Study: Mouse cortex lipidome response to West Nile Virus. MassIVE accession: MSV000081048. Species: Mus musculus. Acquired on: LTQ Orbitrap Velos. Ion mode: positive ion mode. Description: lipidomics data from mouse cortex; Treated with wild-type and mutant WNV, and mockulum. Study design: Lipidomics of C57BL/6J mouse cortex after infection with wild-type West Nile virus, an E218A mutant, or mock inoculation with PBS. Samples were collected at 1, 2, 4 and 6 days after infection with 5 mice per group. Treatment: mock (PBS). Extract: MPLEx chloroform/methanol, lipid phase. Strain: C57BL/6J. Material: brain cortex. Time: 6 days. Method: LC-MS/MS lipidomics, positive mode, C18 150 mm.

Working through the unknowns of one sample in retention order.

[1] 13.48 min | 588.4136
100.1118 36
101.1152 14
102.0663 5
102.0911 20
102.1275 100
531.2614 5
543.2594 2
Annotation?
Low-mass fragments fit 102.1275 C6H16N+, 102.0911 C5H12NO+, 100.1118 C6H14N+. Tentative formulas, best first: C37H54N3O3+ 0.14.

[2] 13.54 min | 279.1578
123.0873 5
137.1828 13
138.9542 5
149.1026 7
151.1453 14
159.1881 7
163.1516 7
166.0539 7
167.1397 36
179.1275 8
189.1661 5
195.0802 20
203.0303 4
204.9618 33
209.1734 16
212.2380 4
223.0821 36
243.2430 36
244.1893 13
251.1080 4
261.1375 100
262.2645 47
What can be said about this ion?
Ion formula probably C16H23O4+. Some main peaks are unassigned, so the spectrum may be mixed.

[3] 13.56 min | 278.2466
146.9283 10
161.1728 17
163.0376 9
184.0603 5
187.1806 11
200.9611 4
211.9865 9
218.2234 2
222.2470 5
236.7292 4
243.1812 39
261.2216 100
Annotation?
Neutral losses: NH3 to 261.2216. Ion formula probably C18H32NO+.

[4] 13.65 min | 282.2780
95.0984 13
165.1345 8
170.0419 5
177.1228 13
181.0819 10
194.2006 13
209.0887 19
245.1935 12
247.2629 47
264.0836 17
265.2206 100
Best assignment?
Ion formula probably C18H36NO+. Some main peaks are unassigned, so the spectrum may be mixed.

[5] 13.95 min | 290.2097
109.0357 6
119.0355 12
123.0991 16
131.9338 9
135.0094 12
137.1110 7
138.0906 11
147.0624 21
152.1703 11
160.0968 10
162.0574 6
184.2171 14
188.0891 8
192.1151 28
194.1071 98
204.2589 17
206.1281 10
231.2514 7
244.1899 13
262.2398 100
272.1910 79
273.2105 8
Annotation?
Ion formula probably C18H28NO2+. Some main peaks are unassigned, so the spectrum may be mixed.

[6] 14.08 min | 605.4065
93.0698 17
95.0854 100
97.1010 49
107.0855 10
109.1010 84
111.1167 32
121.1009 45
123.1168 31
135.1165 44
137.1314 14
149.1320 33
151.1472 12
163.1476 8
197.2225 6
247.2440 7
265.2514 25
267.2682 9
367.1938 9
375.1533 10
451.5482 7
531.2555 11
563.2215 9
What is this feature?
Low-mass fragments fit 109.1010 C8H13+, 97.1010 C7H13+, 95.0854 C7H11+. Tentative formulas, best first: C32H61O8S+ 0.08.

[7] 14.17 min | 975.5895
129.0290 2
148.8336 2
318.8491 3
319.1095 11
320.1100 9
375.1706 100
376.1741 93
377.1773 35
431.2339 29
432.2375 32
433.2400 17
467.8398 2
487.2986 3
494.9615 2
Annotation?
Ion formula probably C58H87O8P2+. What was isolated is the M+2 isotope of that ion.

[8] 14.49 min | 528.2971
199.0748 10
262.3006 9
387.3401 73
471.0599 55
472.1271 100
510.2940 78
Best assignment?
Ion formula probably C27H45NO7P+. What was isolated is the M+2 isotope of that ion.

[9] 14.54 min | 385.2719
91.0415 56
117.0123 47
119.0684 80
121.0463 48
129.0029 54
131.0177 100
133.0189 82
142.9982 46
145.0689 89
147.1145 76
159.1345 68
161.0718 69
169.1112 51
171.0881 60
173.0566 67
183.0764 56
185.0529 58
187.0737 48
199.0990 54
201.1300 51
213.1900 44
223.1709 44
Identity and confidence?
Composition C25H37O3+; not identified further. This scan alone may not settle the call. Some main peaks are unassigned, so the spectrum may be mixed.

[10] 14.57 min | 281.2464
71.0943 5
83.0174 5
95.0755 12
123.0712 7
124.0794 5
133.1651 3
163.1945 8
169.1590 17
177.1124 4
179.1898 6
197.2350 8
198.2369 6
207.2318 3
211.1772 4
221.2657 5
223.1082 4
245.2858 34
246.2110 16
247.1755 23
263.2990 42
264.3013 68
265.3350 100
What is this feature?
Composition C18H33O2+; not identified further. This scan alone may not settle the call. Some main peaks are unassigned, so the spectrum may be mixed.

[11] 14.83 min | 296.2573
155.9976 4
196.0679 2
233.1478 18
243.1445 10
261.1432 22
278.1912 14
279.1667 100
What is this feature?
Composition C18H34NO2+; not identified further. This scan alone may not settle the call. Some main peaks are unassigned, so the spectrum may be mixed.

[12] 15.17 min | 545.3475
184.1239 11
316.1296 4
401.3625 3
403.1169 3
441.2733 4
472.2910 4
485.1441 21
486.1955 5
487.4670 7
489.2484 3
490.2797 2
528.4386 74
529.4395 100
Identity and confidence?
Ion formula probably C31H50N2O4P+. Another ion of the same compound would help confirm this. Some main peaks are unassigned, so the spectrum may be mixed.

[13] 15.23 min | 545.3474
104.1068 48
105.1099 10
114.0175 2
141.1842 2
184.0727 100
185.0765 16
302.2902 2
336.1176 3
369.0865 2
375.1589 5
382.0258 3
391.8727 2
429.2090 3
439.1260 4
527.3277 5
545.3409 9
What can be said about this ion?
Ion formula probably C31H50N2O4P+. Another ion of the same compound would help confirm this.

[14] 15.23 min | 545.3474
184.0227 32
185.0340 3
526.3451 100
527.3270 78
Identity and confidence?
Ion formula probably C31H50N2O4P+. Another ion of the same compound would help confirm this. Some main peaks are unassigned, so the spectrum may be mixed.

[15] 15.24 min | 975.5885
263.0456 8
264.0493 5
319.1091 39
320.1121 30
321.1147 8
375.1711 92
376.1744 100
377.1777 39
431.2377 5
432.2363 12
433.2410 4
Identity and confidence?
Ion formula probably C58H87O8P2+. What was isolated is the M+2 isotope of that ion.

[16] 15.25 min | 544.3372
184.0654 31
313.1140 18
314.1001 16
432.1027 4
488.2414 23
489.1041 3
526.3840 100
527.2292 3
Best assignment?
Composition C28H51NO7P+; not identified further. This scan alone may not settle the call. Some main peaks are unassigned, so the spectrum may be mixed.

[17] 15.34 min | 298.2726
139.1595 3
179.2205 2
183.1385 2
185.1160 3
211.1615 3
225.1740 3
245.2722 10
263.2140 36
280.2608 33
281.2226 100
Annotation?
Ion formula probably C18H36NO2+. Some main peaks are unassigned, so the spectrum may be mixed.

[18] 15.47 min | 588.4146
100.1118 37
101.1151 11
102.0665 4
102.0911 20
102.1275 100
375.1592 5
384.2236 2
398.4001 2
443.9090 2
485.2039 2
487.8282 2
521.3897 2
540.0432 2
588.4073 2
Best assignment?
Low-mass fragments fit 102.1275 C6H16N+, 102.0911 C5H12NO+, 100.1118 C6H14N+.

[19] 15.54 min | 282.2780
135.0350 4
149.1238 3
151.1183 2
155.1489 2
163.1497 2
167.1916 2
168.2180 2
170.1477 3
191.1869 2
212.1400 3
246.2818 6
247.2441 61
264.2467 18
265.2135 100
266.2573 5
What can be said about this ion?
Ion formula probably C18H36NO+. Some main peaks are unassigned, so the spectrum may be mixed.

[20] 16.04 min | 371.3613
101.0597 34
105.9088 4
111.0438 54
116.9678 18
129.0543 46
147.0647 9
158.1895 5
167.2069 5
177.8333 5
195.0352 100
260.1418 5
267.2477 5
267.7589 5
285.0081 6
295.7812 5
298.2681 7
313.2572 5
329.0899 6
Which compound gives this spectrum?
Low-mass fragments fit 129.0543 C6H9O3+, 111.0438 C6H7O2+, 101.0597 C5H9O2+.

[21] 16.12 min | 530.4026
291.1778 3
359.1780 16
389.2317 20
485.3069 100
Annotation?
Ion formula probably C29H56NO7+. This scan alone may not settle the call. Some main peaks are unassigned, so the spectrum may be mixed.

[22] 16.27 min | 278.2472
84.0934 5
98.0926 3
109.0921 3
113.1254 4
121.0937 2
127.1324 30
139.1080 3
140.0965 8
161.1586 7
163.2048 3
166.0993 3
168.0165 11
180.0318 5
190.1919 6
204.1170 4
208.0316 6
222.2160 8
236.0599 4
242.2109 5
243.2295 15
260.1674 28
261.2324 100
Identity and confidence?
Composition C18H32NO+; not identified further. This scan alone may not settle the call. Some main peaks are unassigned, so the spectrum may be mixed.
